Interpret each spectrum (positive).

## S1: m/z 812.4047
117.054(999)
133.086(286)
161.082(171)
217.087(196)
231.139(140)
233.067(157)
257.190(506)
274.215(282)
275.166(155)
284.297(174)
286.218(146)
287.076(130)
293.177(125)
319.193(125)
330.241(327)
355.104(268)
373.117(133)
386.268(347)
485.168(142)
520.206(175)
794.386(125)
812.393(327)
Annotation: Fragments with one fitting formula: 117.054 C5H9O3+. Formula: undetermined. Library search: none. tR 6.8 min.

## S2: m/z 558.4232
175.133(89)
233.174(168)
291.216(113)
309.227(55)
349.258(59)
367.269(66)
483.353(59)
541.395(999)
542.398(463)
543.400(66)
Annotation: [M+NH4]+ of C27H56O10; a weak lead is PPG (9), CC(O)COC(C)COC(C)COC(C)COC(C)COC(C)COC(C)COC(C)COC(C)CO or something close to it. Confidence 0.52. tR 6.8 min.
Ranked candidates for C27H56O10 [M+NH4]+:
  PPG (9), CC(O)COC(C)COC(C)COC(C)COC(C)COC(C)COC(C)COC(C)COC(C)CO: 17%
  other: 83%
Peak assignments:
  m/z 175.133 C9H19O3+
  m/z 233.174 C12H25O4+
  m/z 291.216 C15H31O5+
  m/z 309.227 C15H33O6+
  m/z 367.269 C18H39O7+
  m/z 483.353 C24H51O9+ loss of C3H9NO
  m/z 541.395 C27H57O10+ loss of NH3

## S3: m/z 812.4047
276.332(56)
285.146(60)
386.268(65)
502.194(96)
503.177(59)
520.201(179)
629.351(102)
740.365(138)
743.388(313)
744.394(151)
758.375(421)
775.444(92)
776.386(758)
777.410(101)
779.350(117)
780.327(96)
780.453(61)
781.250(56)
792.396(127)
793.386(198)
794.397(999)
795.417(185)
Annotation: Precursor loses HF to 792.396, 3 H2O to 758.375. Formula: undetermined. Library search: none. tR 6.8 min.

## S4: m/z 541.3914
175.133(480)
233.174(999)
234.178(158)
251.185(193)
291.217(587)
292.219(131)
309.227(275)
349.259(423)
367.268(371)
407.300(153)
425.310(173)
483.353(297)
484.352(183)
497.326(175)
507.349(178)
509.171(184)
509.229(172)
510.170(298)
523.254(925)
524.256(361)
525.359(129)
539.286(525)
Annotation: Ion formula C27H57O10+; adduct and structure open. This scan alone may not settle the call. tR 6.9 min.

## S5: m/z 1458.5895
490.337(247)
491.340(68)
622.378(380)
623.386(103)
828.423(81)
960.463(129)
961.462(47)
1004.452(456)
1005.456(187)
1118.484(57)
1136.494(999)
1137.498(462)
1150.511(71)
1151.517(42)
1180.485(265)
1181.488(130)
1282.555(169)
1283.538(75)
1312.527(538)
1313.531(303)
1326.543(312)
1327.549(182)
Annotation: Precursor loses C5H8O4 to 1326.543, C6H10O4 to 1312.527, C6H8O6 to 1282.555. Formula: undetermined. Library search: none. tR 6.9 min.

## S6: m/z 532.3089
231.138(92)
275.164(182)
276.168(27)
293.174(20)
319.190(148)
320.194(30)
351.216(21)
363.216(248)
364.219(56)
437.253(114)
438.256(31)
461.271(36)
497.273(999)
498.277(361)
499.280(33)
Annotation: Likely formula C26H42O10 ([M+NH4]+, ion C26H46NO10+). This scan alone may not settle the call. Confidence 0.88. tR 6.9 min.
Peak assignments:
  m/z 231.138 C15H19O2+
  m/z 275.164 C17H23O3+
  m/z 437.253 C24H37O7+ loss of C2H9NO3
  m/z 497.273 C26H41O9+ loss of H2O + NH3

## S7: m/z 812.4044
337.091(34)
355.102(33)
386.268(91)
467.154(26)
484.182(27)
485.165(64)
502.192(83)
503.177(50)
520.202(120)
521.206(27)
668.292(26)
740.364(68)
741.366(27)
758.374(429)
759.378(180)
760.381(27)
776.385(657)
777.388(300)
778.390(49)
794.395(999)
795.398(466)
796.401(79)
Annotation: Precursor loses H2O to 794.395, 2 H2O to 776.385, 3 H2O to 758.374. Formula: undetermined. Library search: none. tR 7.0 min.

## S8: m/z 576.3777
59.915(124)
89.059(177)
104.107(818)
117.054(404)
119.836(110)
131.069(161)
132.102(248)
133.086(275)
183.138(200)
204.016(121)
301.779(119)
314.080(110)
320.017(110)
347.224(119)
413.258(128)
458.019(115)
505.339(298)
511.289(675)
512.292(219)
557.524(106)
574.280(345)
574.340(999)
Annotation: Fragments with one fitting formula: 132.102 C6H14NO2+, 117.054 C5H9O3+, 104.107 C5H14NO+, 89.059 C4H9O2+. Formula: undetermined. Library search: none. tR 7.1 min.

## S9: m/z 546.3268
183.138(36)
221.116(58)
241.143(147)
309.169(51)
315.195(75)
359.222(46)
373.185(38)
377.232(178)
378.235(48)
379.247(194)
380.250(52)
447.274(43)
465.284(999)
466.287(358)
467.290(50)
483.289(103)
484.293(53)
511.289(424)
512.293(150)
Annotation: Likely formula C27H44O10 ([M+NH4]+, ion C27H48NO10+). This scan alone may not settle the call. Confidence 0.72. tR 7.2 min.
Peak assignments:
  m/z 221.116 C13H17O3+
  m/z 241.143 C13H21O4+
  m/z 309.169 C17H25O5+
  m/z 379.247 C22H35O5+
  m/z 447.274 C26H39O6+ loss of CH9NO4
  m/z 465.284 C26H41O7+ loss of CH7NO3
  m/z 511.289 C27H43O9+ loss of H2O + NH3

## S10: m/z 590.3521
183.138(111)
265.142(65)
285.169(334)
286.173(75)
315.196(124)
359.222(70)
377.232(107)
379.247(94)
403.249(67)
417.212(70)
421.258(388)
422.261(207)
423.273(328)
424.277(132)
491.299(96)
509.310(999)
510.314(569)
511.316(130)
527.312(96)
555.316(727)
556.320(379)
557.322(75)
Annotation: Likely formula C29H48O11 ([M+NH4]+, ion C29H52NO11+). This scan alone may not settle the call. Confidence 0.91. tR 7.2 min.
Peak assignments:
  m/z 183.138 C11H19O2+
  m/z 265.142 C15H21O4+
  m/z 285.169 C15H25O5+
  m/z 315.196 C20H27O3+
  m/z 379.247 C22H35O5+
  m/z 417.212 C20H33O9+
  m/z 423.273 C24H39O6+
  m/z 491.299 C28H43O7+ loss of CH9NO4
  m/z 509.310 C28H45O8+ loss of CH7NO3
  m/z 555.316 C29H47O10+ loss of H2O + NH3

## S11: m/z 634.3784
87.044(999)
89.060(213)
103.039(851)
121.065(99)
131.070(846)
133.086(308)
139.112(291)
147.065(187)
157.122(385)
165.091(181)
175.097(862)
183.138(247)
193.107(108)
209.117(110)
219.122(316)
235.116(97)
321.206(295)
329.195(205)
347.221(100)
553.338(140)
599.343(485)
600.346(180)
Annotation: Fragments with one fitting formula: 157.122 C9H17O2+, 139.112 C9H15O+, 131.070 C6H11O3+, 121.065 C8H9O+, 103.039 C4H7O3+, 89.060 C4H9O2+, 87.044 C4H7O2+. Ranked ion formulas (unconfirmed): C31H56NO12+, score 0.48. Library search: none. tR 7.2 min.

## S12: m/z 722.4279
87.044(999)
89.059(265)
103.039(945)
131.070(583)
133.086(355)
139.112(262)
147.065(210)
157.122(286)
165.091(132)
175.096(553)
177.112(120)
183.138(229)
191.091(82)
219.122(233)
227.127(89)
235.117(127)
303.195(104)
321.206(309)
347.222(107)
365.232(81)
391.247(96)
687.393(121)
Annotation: Fragments with one fitting formula: 157.122 C9H17O2+, 139.112 C9H15O+, 131.070 C6H11O3+, 103.039 C4H7O3+, 89.059 C4H9O2+, 87.044 C4H7O2+. Ranked ion formulas (unconfirmed): C42H60NO9+, score 0.17. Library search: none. tR 7.3 min.

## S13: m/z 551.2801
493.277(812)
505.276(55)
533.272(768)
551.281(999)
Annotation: Likely formula C27H44O10 ([M+Na]+, ion C27H44NaO10+). Confidence 0.72. tR 7.3 min.
Peak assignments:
  m/z 505.276 C26H42NaO8+ loss of CH2O2
  m/z 533.272 C27H42NaO9+ loss of H2O
  m/z 551.281 C27H44NaO10+ precursor

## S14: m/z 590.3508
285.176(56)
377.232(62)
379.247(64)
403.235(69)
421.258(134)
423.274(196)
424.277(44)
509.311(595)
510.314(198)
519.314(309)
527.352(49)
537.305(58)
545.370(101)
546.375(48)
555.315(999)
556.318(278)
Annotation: Likely formula C29H48O11 ([M+NH4]+, ion C29H52NO11+). This scan alone may not settle the call. Confidence 0.91. tR 7.3 min.
Peak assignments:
  m/z 379.247 C22H35O5+
  m/z 423.274 C24H39O6+
  m/z 509.311 C28H45O8+ loss of CH7NO3
  m/z 519.314 C26H47O10+ loss of C3H5NO
  m/z 537.305 C29H45O9+ loss of 2 H2O + NH3
  m/z 555.315 C29H47O10+ loss of H2O + NH3

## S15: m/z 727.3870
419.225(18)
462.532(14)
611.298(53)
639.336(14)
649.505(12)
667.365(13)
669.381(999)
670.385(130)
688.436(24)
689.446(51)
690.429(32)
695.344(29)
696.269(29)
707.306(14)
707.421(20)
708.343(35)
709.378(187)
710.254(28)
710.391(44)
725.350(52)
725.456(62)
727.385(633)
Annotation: Ranked ion formulas (unconfirmed): C42H52FN4O6+, score 0.87. Top candidate: [M+H]+ of C42H51FN4O6. Assuming C42H52FN4O6+: peaks explained: 709.378 C42H50FN4O5+, 669.381 C40H50FN4O4+. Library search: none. tR 7.3 min.

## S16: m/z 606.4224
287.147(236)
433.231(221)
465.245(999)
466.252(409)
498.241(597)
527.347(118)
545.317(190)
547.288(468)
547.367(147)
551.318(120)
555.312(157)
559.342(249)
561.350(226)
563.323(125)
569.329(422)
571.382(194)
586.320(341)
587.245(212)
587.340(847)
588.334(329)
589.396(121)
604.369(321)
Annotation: Ion formula C31H60NO10+; adduct and structure open. This scan alone may not settle the call. tR 7.4 min.

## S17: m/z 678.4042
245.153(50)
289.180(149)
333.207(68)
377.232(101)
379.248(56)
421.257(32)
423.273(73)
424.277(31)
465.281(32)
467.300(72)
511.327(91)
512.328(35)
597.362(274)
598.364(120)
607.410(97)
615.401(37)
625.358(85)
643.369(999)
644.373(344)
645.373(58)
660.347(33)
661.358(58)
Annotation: Likely formula C33H56O13 ([M+NH4]+, ion C33H60NO13+). This scan alone may not settle the call. Confidence 0.91. tR 7.4 min.
Peak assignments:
  m/z 245.153 C16H21O2+
  m/z 289.180 C18H25O3+
  m/z 333.207 C20H29O4+
  m/z 379.248 C22H35O5+
  m/z 423.273 C24H39O6+
  m/z 467.300 C26H43O7+
  m/z 511.327 C28H47O8+
  m/z 597.362 C32H53O10+ loss of CH7NO3
  m/z 625.358 C33H53O11+ loss of 2 H2O + NH3
  m/z 643.369 C33H55O12+ loss of H2O + NH3

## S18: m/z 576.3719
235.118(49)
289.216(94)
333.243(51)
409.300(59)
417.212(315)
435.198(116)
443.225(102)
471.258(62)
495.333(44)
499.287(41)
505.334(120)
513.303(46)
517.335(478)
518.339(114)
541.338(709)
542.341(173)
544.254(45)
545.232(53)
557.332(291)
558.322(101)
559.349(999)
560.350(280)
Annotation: Likely formula C29H50O10 ([M+NH4]+, ion C29H54NO10+). This scan alone may not settle the call. Confidence 0.91. tR 7.5 min.
Peak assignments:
  m/z 235.118 C10H19O6+
  m/z 289.216 C19H29O2+
  m/z 417.212 C20H33O9+
  m/z 495.333 C28H47O7+ loss of CH7NO3
  m/z 505.334 C26H49O9+ loss of C3H5NO
  m/z 513.303 C27H45O9+ loss of C2H9NO
  m/z 517.335 C27H49O9+ loss of C2H5NO
  m/z 541.338 C29H49O9+ loss of H2O + NH3
  m/z 559.349 C29H51O10+ loss of NH3

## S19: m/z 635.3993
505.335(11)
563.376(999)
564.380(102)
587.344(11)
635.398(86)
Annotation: Ion formula probably C30H60NaO12+. Another ion of the same compound would help confirm this. Confidence 0.70. tR 7.5 min.

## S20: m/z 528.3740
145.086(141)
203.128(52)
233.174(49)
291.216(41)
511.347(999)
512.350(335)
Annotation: Likely formula C25H50O10 ([M+NH4]+, ion C25H54NO10+). This scan alone may not settle the call. Confidence 0.76. tR 7.6 min.
Peak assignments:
  m/z 145.086 C7H13O3+
  m/z 203.128 C10H19O4+
  m/z 233.174 C12H25O4+
  m/z 291.216 C15H31O5+
  m/z 511.347 C25H51O10+ loss of NH3

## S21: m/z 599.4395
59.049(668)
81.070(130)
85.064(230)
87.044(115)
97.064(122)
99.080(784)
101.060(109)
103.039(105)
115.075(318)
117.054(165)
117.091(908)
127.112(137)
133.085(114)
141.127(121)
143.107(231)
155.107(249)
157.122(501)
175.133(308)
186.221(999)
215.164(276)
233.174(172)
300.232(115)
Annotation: Fragments with one fitting formula: 157.122 C9H17O2+, 155.107 C9H15O2+, 143.107 C8H15O2+, 141.127 C9H17O+, 127.112 C8H15O+, 117.091 C6H13O2+, 117.054 C5H9O3+, 115.075 C6H11O2+, 103.039 C4H7O3+, 101.060 C5H9O2+, 99.080 C6H11O+, 87.044 C4H7O2+, 81.070 C6H9+, 59.049 C3H7O+. Formula: undetermined. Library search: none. tR 7.7 min.

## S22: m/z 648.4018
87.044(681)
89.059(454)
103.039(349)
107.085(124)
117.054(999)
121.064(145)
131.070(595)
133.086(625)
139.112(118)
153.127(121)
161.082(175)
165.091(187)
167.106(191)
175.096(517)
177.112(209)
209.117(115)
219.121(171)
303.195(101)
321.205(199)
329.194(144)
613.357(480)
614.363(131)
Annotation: Fragments with one fitting formula: 153.127 C10H17O+, 139.112 C9H15O+, 131.070 C6H11O3+, 117.054 C5H9O3+, 107.085 C8H11+, 103.039 C4H7O3+, 89.059 C4H9O2+, 87.044 C4H7O2+. Formula: undetermined. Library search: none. tR 7.8 min.

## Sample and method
Species: Ostreopsis
MS platform: LTQ Orbitrap Elite
Material: culture supernatant
Extract: PPL solid phase extraction at pH 2
Method: HCD 25 fragmentation
Data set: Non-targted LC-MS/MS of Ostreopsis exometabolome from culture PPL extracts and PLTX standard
